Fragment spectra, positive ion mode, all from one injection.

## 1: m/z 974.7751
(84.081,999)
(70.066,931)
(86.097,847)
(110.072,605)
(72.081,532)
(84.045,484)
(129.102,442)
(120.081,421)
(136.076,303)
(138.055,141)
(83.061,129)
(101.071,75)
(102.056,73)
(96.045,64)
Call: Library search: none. Formula: undetermined. By mass alone: 136.076 C8H10NO+, 120.081 C8H10N+, 110.072 C5H8N3+, 102.056 C4H8NO2+, 101.071 C4H9N2O+, 96.045 C5H6NO+, 86.097 C5H12N+, 84.081 C5H10N+, 84.045 C4H6NO+, 83.061 C4H7N2+, 72.081 C4H10N+, 70.066 C4H8N+. Possible markers: 136.076 (tyrosine immonium), 120.081 (phenylalanine immonium), 110.072 (histidine immonium). RT = 369 s

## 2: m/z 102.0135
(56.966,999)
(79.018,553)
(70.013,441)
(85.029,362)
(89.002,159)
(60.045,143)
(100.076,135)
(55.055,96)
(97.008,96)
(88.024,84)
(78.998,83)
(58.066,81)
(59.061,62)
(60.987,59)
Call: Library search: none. Formula: undetermined. RT = 450 s

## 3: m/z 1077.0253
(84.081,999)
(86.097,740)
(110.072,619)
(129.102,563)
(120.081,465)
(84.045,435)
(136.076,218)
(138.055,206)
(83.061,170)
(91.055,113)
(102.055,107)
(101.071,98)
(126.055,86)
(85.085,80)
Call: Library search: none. Formula: undetermined. By mass alone: 126.055 C6H8NO2+, 120.081 C8H10N+, 110.072 C5H8N3+, 102.055 C4H8NO2+, 101.071 C4H9N2O+, 91.055 C7H7+, 86.097 C5H12N+, 84.081 C5H10N+, 84.045 C4H6NO+, 83.061 C4H7N2+. Possible markers: 120.081 (phenylalanine immonium), 110.072 (histidine immonium), 86.097 (leucine or isoleucine immonium). RT = 362 s

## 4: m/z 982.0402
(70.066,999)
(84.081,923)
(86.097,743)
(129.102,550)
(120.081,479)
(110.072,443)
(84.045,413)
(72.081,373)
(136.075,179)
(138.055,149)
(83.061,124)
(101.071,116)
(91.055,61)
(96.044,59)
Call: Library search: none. Formula: undetermined. By mass alone: 120.081 C8H10N+, 110.072 C5H8N3+, 101.071 C4H9N2O+, 91.055 C7H7+, 86.097 C5H12N+, 84.081 C5H10N+, 84.045 C4H6NO+, 83.061 C4H7N2+, 72.081 C4H10N+, 70.066 C4H8N+. Possible markers: 120.081 (phenylalanine immonium), 110.072 (histidine immonium), 86.097 (leucine or isoleucine immonium). RT = 369 s

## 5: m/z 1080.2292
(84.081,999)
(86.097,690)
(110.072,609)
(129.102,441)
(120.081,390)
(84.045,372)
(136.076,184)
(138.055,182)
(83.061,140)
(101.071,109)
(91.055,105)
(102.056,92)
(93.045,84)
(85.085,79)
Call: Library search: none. Formula: undetermined. By mass alone: 120.081 C8H10N+, 110.072 C5H8N3+, 102.056 C4H8NO2+, 101.071 C4H9N2O+, 93.045 C5H5N2+, 91.055 C7H7+, 86.097 C5H12N+, 84.081 C5H10N+, 84.045 C4H6NO+, 83.061 C4H7N2+. Possible markers: 120.081 (phenylalanine immonium), 110.072 (histidine immonium), 86.097 (leucine or isoleucine immonium). RT = 365 s

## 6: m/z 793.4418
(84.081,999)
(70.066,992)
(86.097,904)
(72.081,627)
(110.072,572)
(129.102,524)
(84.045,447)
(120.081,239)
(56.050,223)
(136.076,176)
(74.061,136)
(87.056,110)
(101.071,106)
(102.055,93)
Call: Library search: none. Formula: undetermined. By mass alone: 120.081 C8H10N+, 110.072 C5H8N3+, 102.055 C4H8NO2+, 101.071 C4H9N2O+, 87.056 C3H7N2O+, 86.097 C5H12N+, 84.081 C5H10N+, 84.045 C4H6NO+, 74.061 C3H8NO+, 72.081 C4H10N+, 70.066 C4H8N+, 56.050 C3H6N+. Possible markers: 120.081 (phenylalanine immonium), 110.072 (histidine immonium), 84.081 (lysine or pipecolate immonium). RT = 364 s

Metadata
Sample origin: Mus musculus
Acquired on: Q Exactive
Method: C8 column, positive mode, Q Exactive
Material: heart slices
Latitude and longitude as deposited: 35.19 N, 97.44 W
Extract: methanol-water (1:1)
Study: Carnitine Heart Slices Positive Mode 452019
